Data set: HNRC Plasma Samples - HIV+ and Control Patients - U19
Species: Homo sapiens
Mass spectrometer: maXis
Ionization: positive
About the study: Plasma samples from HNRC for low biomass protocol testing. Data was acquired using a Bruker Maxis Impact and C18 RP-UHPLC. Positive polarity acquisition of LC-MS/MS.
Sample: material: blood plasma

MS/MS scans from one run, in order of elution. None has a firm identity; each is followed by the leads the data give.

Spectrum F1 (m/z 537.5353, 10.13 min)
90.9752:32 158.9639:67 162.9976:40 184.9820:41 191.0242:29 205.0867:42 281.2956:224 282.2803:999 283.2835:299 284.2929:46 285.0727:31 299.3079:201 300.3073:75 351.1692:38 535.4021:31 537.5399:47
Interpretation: Best ion formula, uncertain: C34H69N2O2+. This spectrum alone may not be enough to confirm it.

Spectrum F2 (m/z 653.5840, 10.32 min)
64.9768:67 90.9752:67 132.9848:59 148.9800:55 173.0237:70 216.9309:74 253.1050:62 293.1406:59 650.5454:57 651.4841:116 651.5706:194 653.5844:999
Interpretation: Reads as inorganic or metal-containing ion. Estimated probability 0.65.

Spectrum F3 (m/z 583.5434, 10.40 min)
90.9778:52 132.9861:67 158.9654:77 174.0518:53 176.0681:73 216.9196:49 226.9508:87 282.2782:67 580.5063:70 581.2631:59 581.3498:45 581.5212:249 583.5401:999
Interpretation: Reads as inorganic or metal-containing ion. Estimated probability 0.65.

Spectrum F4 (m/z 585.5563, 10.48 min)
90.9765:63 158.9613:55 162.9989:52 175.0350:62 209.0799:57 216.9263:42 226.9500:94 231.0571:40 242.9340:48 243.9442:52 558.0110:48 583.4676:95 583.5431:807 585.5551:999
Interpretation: Reads as inorganic or metal-containing ion. Estimated probability 0.65.

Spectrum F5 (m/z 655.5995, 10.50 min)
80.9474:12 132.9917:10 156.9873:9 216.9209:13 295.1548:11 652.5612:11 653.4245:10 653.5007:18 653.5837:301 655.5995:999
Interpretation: Candidate ion formulas, none certain: C39H79N2O5+ (score 0.28, explains 53%).

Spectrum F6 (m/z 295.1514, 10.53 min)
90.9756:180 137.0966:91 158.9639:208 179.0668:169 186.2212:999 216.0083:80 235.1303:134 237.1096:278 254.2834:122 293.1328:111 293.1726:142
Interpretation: Neutral losses: C2H4O2 to 235.1303. Small ions: 137.0966 C9H13O+.

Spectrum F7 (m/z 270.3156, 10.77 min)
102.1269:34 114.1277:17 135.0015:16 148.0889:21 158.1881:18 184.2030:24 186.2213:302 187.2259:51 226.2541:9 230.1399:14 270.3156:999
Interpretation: Best ion formula, uncertain: C18H40N+. This spectrum alone may not be enough to confirm it. Estimated probability 0.80.
Assigned peaks: 102.1269 = C6H16N+ (loss of C12H24) | 114.1277 = C7H16N+ (loss of C11H24) | 186.2213 = C12H28N+ (loss of C6H12) | 270.3156 = C18H40N+ precursor

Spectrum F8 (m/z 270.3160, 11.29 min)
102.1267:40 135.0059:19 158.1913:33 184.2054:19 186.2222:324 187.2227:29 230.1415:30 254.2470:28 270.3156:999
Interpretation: Best ion formula, uncertain: C18H40N+. This spectrum alone may not be enough to confirm it. Estimated probability 0.68.
Assigned peaks: 102.1267 = C6H16N+ (loss of C12H24) | 184.2054 = C12H26N+ (loss of C6H14) | 186.2222 = C12H28N+ (loss of C6H12) | 270.3156 = C18H40N+ precursor

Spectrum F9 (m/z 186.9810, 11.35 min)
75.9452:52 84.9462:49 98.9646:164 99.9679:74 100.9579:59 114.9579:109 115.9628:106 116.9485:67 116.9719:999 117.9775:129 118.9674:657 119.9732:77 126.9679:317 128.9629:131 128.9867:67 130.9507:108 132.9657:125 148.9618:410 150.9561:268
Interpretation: Reads as inorganic or metal-containing ion. Estimated probability 0.80.

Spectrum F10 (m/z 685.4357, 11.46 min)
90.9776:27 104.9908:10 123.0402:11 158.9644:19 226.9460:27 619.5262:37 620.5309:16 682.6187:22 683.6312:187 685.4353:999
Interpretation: Best ion formula, uncertain: C42H63NaO4P+. Another ion of the same compound would help confirm this.

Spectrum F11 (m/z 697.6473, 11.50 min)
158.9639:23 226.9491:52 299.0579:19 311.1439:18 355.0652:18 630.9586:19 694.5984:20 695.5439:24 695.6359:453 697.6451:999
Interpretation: Candidate ion formulas, none certain: C47H85O3+ (score 0.31, explains 43%).

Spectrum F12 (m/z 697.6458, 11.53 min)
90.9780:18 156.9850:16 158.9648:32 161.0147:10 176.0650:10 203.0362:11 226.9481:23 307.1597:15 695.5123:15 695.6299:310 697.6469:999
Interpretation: Candidate ion formulas, none certain: C42H85N2O5+ (score 0.14, explains 39%).

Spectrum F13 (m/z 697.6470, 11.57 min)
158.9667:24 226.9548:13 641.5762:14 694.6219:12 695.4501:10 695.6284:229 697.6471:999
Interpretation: Candidate ion formulas, none certain: C42H85N2O5+ (score 0.09, explains 54%).

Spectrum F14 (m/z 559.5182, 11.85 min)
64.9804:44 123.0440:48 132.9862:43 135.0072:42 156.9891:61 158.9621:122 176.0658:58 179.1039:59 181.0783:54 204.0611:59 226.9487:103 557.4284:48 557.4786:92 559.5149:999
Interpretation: Ion formula C34H68N2NaO2+; adduct and structure open. Another ion of the same compound would help confirm this.

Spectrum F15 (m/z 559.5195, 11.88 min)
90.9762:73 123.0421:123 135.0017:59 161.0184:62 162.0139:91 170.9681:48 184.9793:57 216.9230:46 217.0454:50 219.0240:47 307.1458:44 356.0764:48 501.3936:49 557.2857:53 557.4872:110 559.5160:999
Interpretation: Best ion formula, uncertain: C34H68N2NaO2+. Another ion of the same compound would help confirm this.

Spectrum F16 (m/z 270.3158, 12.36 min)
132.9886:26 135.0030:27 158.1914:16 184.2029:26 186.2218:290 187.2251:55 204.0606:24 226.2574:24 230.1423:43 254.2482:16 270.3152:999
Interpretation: Best ion formula, uncertain: C18H40N+. This spectrum alone may not be enough to confirm it. Estimated probability 0.81.
Assigned peaks: 186.2218 = C12H28N+ (loss of C6H12) | 270.3152 = C18H40N+ precursor

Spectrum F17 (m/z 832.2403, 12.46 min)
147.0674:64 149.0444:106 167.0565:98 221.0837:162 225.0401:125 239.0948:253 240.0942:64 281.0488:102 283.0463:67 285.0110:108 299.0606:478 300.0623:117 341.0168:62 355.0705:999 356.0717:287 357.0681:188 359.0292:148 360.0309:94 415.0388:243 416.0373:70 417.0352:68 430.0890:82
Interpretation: Small ions: 167.0565 C6H7N4O2+, 149.0444 C5H9O5+.

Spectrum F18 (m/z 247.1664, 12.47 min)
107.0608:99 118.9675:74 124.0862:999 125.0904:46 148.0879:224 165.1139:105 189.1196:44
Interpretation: Best ion formula, uncertain: C12H19N6+. Estimated probability 0.74.
Assigned peaks: 107.0608 = C6H7N2+ (loss of C6H12N4) | 124.0862 = C6H10N3+ (loss of C6H9N3) | 165.1139 = C8H13N4+ (loss of C4H6N2)

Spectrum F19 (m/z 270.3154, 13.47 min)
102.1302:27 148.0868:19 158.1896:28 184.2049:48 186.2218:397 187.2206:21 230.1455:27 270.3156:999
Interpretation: Candidate ion formulas, none certain: C18H40N+ (score 0.81, explains 49%). If C18H40N+: peaks explained: 186.2218 C12H28N+, 184.2049 C12H26N+, 158.1896 C10H24N+.

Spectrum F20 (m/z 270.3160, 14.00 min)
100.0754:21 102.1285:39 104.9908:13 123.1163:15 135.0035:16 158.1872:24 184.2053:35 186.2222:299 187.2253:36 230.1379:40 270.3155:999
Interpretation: Best ion formula, uncertain: C18H40N+. This spectrum alone may not be enough to confirm it. Estimated probability 0.70.
Assigned peaks: 102.1285 = C6H16N+ (loss of C12H24) | 184.2053 = C12H26N+ (loss of C6H14) | 186.2222 = C12H28N+ (loss of C6H12) | 270.3155 = C18H40N+ precursor
